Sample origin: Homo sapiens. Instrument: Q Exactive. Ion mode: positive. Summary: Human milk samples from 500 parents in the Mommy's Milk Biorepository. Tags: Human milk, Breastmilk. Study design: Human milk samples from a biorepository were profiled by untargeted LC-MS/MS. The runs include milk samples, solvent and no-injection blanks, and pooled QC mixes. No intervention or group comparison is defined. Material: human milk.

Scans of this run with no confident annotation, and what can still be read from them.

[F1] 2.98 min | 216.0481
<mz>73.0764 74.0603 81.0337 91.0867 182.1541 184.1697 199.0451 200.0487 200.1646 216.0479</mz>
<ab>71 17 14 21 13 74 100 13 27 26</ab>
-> Composition C12H10NOS+; not identified further. This scan alone may not settle the call. Much of the strong signal is not assigned to this ion.

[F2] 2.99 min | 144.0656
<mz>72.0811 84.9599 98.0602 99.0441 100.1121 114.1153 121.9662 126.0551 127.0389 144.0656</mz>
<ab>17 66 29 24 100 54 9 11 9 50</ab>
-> Composition C6H10NO3+; not identified further. This scan alone may not settle the call. Much of the strong signal is not assigned to this ion.

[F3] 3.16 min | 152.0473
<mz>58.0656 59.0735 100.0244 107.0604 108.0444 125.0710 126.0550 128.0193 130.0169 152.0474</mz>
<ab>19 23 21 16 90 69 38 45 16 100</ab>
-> By mass alone: 108.0444 C6H6NO+, 58.0656 C3H8N+.
